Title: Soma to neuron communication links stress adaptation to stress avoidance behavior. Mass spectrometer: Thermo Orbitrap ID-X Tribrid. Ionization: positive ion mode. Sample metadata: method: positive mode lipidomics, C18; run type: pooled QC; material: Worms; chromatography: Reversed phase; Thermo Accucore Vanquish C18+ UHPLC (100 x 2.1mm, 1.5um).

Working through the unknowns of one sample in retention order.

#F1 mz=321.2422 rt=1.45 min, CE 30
(109.101,52) [C8H13+]
(111.081,47) [C7H11O+]
(123.116,51) [C9H15+]
(224.209,53)
(321.243,100) [C20H33O3+ precursor]
The ion is C20H33O3+. Likely class: Prenol lipids. Estimated probability 0.96. The spectrum may be mixed.
Structure candidates for C20H32O3 [M+H]+, most likely first: COC(CC1C(CCC(C)OCc2ccccc2)C1(C)C)OC (0.04); CCOC(=O)C(=CCCC1(C)CCCC(=O)C1)CCC=C(C)C (0.04); CC1CC2(CCCCC2)C(OC(=O)C2CC3CC2C(C)C3C)O1 (0.03); none of these (0.89)

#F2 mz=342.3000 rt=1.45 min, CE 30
(88.112,100) [C5H14N+]
(113.097,39) [C7H13O+]
(121.102,44) [C9H13+]
(123.117,43) [C9H15+]
(145.070,38)
(155.144,39)
(223.201,35)
(279.927,43)
Tentative composition C20H40NO3+. Estimated probability 0.65. The spectrum may be mixed.
Structure candidates for C20H36O3 [M+NH4]+, most likely first: CC1(C)CCCC2(C)C1CCC(C)(O)C2CCC(C)(O)C1CO1 (0.08); CC(CCC1C(C)(O)CCC2C(C)(C)CCCC21C)CC(=O)O (0.04); none of these (0.88)

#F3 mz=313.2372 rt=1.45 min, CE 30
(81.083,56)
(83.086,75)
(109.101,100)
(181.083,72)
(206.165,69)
Tentative composition C18H33O4+. The spectrum may be mixed.

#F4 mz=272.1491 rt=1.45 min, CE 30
(82.998,27) [H3O5+]
(96.887,28)
(111.044,81) [C6H7O2+]
(123.116,37) [C9H15+]
(167.107,100) [C10H15O2+]
(195.140,35)
(219.100,41)
(255.124,64)
Tentative composition C13H22NO5+. Estimated probability 0.87. The spectrum may be mixed.

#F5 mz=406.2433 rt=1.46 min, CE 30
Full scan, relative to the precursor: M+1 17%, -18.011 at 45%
(88.112,100) [C5H14N+]
(97.065,60) [C6H9O+]
(116.126,54)
(193.175,52)
Tentative composition C19H36NO8+. A better scan would help confirm this. Estimated probability 0.83.

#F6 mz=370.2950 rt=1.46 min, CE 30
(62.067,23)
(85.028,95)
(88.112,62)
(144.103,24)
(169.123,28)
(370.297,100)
Ranked ion formulas (unconfirmed): C21H40NO4+, score 0.54. Under C21H40NO4+: main product ions: 169.123 C10H17O2+, 88.112 C5H14N+, 85.028 C4H5O2+. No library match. The spectrum may be mixed.

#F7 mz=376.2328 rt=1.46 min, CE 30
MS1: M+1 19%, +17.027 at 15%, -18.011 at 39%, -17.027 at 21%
(88.112,93) [C5H14N+]
(97.065,91) [C6H9O+]
(99.044,100) [C5H7O2+]
(113.060,86) [C6H9O2+]
(225.170,66)
(283.813,56)
(292.281,55)
Tentative composition C18H34NO7+. A better scan would help confirm this. Estimated probability 0.72.

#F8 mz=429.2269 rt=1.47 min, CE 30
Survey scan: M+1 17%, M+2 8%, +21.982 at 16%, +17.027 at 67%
(59.060,10)
(81.071,7) [C6H9+]
(119.085,100) [C9H11+]
(133.101,93) [C10H13+]
(331.131,17)
(415.270,6)
Tentative composition C25H33O6+. A better scan would help confirm this. Estimated probability 0.87.

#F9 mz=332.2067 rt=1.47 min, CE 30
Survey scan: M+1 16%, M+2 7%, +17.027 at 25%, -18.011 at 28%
(55.009,35)
(97.065,35) [C6H9O+]
(99.044,46) [C5H7O2+]
(167.108,34)
(169.086,100) [C9H13O3+]
Tentative composition C16H30NO6+. Estimated probability 0.64.

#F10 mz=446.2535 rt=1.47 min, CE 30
(53.000,16)
(85.085,23)
(88.112,55)
(99.045,16)
(113.059,16) [C6H9O2+]
(119.085,100) [C9H11+]
(133.101,52) [C10H13+]
(135.080,22) [C9H11O+]
(303.359,15)
(399.384,16)
The ion is C25H36NO6+. A better scan would help confirm this. Estimated probability 0.98. The spectrum may be mixed.

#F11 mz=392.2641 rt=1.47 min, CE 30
(74.096,34) [C4H12N+]
(88.112,100) [C5H14N+]
(97.065,87) [C6H9O+]
(99.044,80) [C5H7O2+]
(101.060,47) [C5H9O2+]
(109.040,34)
(113.060,63) [C6H9O2+]
(123.080,39) [C8H11O+]
(137.096,55) [C9H13O+]
(149.023,62) [C8H5O3+]
(150.027,40)
Tentative composition C19H38NO7+. Estimated probability 0.51. The spectrum may be mixed.

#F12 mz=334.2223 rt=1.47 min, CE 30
(95.086,30) [C7H11+]
(97.064,100) [C6H9O+]
(99.044,25) [C5H7O2+]
(101.059,59) [C5H9O2+]
(109.065,24) [C7H9O+]
(111.044,23) [C6H7O2+]
(111.080,28) [C7H11O+]
(113.060,62) [C6H9O2+]
(123.080,25) [C8H11O+]
(131.071,39) [C6H11O3+]
(149.060,22) [C9H9O2+]
(157.960,19)
(169.086,31) [C9H13O3+]
(277.232,20)
Ion C16H32NO6+, likely [M+NH4]+ of C16H28O6; structure open. Estimated probability 0.74. The spectrum may be mixed.

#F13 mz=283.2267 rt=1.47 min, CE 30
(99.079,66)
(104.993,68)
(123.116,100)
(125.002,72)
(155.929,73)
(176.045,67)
Tentative composition C17H31O3+. A better scan would help confirm this. Some main peaks are unassigned, so the spectrum may be mixed. The spectrum may be mixed.

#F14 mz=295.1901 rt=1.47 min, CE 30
(69.070,48) [C5H9+]
(110.146,45)
(123.080,51) [C8H11O+]
(123.116,100) [C9H15+]
(133.065,47) [C9H9O+]
(277.216,91)
The ion is C17H27O4+. A better scan would help confirm this. Estimated probability 0.97. The spectrum may be mixed.

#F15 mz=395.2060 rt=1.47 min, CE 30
(55.018,100) [C3H3O+]
(55.054,7) [C4H7+]
(76.982,4)
(81.070,54) [C6H9+]
(83.085,15) [C6H11+]
(99.080,16) [C6H11O+]
(121.102,5) [C9H13+]
(125.096,5) [C8H13O+]
(153.091,9) [C9H13O2+]
(155.106,10) [C9H15O2+]
(225.112,85) [C12H17O4+]
(395.207,10) [C21H31O7+ precursor]
Tentative composition C21H31O7+. Estimated probability 0.85. The spectrum may be mixed.

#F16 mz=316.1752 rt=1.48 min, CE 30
(69.926,15)
(102.091,100) [C5H12NO+]
(111.043,22) [C6H7O2+]
(111.081,17) [C7H11O+]
(123.116,22) [C9H15+]
(151.112,14) [C10H15O+]
(216.123,44) [C10H18NO4+]
(249.172,16)
Tentative composition C15H26NO6+. Estimated probability 0.81. The spectrum may be mixed.

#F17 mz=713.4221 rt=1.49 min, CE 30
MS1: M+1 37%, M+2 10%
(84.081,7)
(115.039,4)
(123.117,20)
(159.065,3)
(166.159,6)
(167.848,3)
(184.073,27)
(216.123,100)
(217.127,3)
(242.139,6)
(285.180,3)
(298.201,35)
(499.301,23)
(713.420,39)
Low-mass fragments fit 123.117 C9H15+, 84.081 C5H10N+. Ranked ion formulas (unconfirmed): C36H61N2O12+, score 0.43. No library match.

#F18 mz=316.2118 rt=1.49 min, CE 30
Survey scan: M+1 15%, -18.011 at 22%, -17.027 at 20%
(102.091,100) [C5H12NO+]
(111.044,27) [C6H7O2+]
(113.060,22) [C6H9O2+]
(123.117,34) [C9H15+]
(192.091,18)
(216.123,52) [C10H18NO4+]
(316.212,91) [C16H30NO5+ precursor]
[M+H]+ of C16H29NO5; best candidate, uncertain: COC(=O)CCC(=O)OCCN1C(C)(C)CC(O)CC1(C)C. Estimated probability 0.60.
Structure candidates for C16H29NO5 [M+H]+, most likely first: COC(=O)CCC(=O)OCCN1C(C)(C)CC(O)CC1(C)C (0.60); none of these (0.40)

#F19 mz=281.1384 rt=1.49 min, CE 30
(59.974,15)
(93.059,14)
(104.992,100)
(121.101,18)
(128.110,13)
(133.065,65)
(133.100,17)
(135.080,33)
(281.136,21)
Tentative composition C15H21O5+. The spectrum may be mixed.

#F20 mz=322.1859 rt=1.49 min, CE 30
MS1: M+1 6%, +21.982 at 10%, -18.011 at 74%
(83.049,97) [C5H7O+]
(99.044,100) [C5H7O2+]
(111.080,90) [C7H11O+]
(144.149,91)
Tentative composition C14H28NO7+. Another ion of the same compound would help confirm this. Estimated probability 0.76.

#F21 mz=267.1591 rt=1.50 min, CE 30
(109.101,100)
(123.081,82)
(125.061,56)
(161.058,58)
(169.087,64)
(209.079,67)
Tentative composition C15H23O4+. The spectrum may be mixed.

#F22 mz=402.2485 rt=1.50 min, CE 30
(88.112,100) [C5H14N+]
(98.978,57)
(99.044,68) [C5H7O2+]
(102.128,82) [C6H16N+]
(197.986,59)
Tentative composition C20H36NO7+. Another ion of the same compound would help confirm this. Estimated probability 0.72. The spectrum may be mixed.

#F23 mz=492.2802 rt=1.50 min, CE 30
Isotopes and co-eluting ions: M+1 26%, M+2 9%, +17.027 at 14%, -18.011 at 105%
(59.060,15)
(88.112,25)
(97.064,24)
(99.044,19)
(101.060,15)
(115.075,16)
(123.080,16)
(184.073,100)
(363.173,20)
Low-mass fragments fit 123.080 C8H11O+, 115.075 C6H11O2+, 101.060 C5H9O2+, 99.044 C5H7O2+, 97.064 C6H9O+, 88.112 C5H14N+, 59.060 C2H7N2+. No formula scored well. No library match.

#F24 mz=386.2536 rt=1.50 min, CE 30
(55.900,24)
(88.112,100) [C5H14N+]
(93.975,26)
(109.065,27) [C7H9O+]
(222.110,26)
(227.884,23)
(229.919,25)
Tentative composition C20H36NO6+. Estimated probability 0.58. The spectrum may be mixed.

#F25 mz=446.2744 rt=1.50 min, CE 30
(60.080,22) [C3H10N+]
(78.954,30)
(88.112,70) [C5H14N+]
(102.128,26) [C6H16N+]
(119.086,100) [C9H11+]
(133.101,53) [C10H13+]
(135.080,51) [C9H11O+]
(188.066,27)
Ion C22H40NO8+, likely [M+H]+ of C22H39NO8; structure open. Likely class: Fatty Acyls. A better scan would help confirm this. Estimated probability 0.84. The spectrum may be mixed.

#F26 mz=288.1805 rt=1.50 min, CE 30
(88.076,51) [C4H10NO+]
(106.086,100) [C4H12NO2+]
(170.827,16)
(227.200,18)
The ion is C14H26NO5+. A better scan would help confirm this. Estimated probability 0.94. The spectrum may be mixed.

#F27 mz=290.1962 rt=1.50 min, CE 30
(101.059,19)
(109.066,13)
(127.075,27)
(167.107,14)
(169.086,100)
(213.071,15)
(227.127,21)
Tentative composition C14H28NO5+. A better scan would help confirm this. Some main peaks are unassigned, so the spectrum may be mixed. The spectrum may be mixed.

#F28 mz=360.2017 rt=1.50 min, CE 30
(88.112,100) [C5H14N+]
(99.044,69) [C5H7O2+]
(113.060,72) [C6H9O2+]
(123.079,69) [C8H11O+]
(171.128,62)
(200.959,70)
(267.853,63)
Tentative composition C17H30NO7+. A better scan would help confirm this. Estimated probability 0.88. The spectrum may be mixed.

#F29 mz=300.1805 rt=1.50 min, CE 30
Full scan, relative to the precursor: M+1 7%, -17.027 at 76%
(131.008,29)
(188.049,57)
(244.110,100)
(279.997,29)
Tentative composition C15H26NO5+. A better scan would help confirm this. Some main peaks are unassigned, so the spectrum may be mixed.
